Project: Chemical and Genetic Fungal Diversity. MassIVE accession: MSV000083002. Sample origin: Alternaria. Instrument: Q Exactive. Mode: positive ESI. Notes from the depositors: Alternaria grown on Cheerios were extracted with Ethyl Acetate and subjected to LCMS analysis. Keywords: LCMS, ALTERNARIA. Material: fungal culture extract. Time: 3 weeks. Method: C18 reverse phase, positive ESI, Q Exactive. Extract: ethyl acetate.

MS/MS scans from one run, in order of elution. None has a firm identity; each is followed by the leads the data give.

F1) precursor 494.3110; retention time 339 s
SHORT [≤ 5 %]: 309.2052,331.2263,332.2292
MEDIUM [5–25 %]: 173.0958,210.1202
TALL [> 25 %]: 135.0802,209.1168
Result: Likely CCCCOCCOCC(O)COc1ccc(C(C)(C)c2ccc(OCC(O)CO)cc2)cc1 (C27H40O7, [M+NH4]+). Class: Benzene and substituted derivatives.
Annotated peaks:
  135.0802 C9H11O+
  173.0958 C12H13O+
  209.1168 C12H17O3+ (*C(C)(C)c1ccc(OCC(O)CO)cc1)
  309.2052 C18H29O4+
Candidates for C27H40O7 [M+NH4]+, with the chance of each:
  CCCCOCCOCC(O)COc1ccc(C(C)(C)c2ccc(OCC(O)CO)cc2)cc1 (78%)
  something else (22%)

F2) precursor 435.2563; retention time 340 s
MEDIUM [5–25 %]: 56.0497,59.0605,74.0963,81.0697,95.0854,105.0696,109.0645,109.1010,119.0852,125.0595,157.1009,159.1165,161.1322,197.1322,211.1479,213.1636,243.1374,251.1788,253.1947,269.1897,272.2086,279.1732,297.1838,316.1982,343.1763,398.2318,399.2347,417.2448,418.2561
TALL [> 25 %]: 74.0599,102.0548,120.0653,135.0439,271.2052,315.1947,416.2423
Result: Ion formula probably C24H36NO6+. The selected precursor is its M+1 isotope peak.

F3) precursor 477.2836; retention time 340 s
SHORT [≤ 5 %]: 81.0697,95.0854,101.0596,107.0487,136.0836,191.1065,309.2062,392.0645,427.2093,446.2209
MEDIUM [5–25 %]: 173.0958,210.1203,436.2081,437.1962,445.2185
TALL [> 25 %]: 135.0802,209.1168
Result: Likely CCCCOCCOCC(O)COc1ccc(C(C)(C)c2ccc(OCC(O)CO)cc2)cc1 (C27H40O7, [M+H]+). Class: Benzene and substituted derivatives.
Annotated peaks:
  135.0802 C9H11O+
  173.0958 C12H13O+
  209.1168 C12H17O3+ (*C(C)(C)c1ccc(OCC(O)CO)cc1)
Candidates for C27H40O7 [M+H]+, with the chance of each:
  CCCCOCCOCC(O)COc1ccc(C(C)(C)c2ccc(OCC(O)CO)cc2)cc1 (72%)
  something else (28%)

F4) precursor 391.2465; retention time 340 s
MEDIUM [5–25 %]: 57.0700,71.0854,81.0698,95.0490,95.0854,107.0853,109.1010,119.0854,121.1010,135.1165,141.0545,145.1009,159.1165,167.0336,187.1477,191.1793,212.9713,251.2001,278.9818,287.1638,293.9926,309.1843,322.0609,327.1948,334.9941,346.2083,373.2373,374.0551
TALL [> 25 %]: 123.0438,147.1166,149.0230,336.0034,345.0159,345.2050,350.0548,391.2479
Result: C23H35O5+; most likely C23H34O5 as [M+H]+. No structure assigned. A better scan would help confirm this.
Annotated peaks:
  57.0700 C4H9+
  71.0854 C5H11+
  81.0698 C6H9+
  95.0490 C6H7O+
  95.0854 C7H11+
  107.0853 C8H11+
  109.1010 C8H13+
  119.0854 C9H11+
  123.0438 C7H7O2+
  135.1165 C10H15+
  141.0545 C7H9O3+
  145.1009 C11H13+
  147.1166 C11H15+
  149.0230 C8H5O3+
  159.1165 C12H15+
  167.0336 C8H7O4+
  187.1477 C14H19+
  191.1793 C14H23+
  251.2001 C16H27O2+
  287.1638 C18H23O3+
  309.1843 C21H25O2+
  327.1948 C21H27O3+
  345.2050 C21H29O4+
  373.2373 C23H33O4+
  391.2479 precursor

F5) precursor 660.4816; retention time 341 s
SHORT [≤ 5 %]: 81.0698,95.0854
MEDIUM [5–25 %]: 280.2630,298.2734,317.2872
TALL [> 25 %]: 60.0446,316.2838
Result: Formula candidates: C39H66NO7+ 0.87. Under C39H66NO7+: assigned ions: 316.2838 C18H38NO3+, 298.2734 C18H36NO2+, 280.2630 C18H34NO+, 60.0446 C2H6NO+.

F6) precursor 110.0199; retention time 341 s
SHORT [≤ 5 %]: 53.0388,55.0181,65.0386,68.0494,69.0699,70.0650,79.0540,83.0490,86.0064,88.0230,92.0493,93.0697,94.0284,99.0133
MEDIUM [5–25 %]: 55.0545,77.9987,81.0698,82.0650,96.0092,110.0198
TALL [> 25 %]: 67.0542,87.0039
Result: No confident match or formula.

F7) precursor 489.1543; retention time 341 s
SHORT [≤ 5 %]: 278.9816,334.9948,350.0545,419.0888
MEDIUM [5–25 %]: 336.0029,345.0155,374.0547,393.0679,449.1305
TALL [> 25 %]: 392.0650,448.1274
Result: Unknown.

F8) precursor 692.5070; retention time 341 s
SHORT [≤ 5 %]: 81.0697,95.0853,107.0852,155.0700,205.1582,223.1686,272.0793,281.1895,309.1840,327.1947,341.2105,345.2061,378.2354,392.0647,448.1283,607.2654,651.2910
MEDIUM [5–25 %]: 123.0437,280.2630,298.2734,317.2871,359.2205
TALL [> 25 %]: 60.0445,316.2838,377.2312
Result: Formula candidates: C40H70NO8+ 0.64. Top candidate: [M+H]+ of C40H69NO8. Under C40H70NO8+: fragments: 377.2312 C22H33O5+, 359.2205 C22H31O4+, 316.2838 C18H38NO3+, 309.1840 C21H25O2+, 298.2734 C18H36NO2+, 280.2630 C18H34NO+, 223.1686 C14H23O2+, 123.0437 C7H7O2+, 95.0853 C7H11+, 81.0697 C6H9+, 60.0445 C2H6NO+.
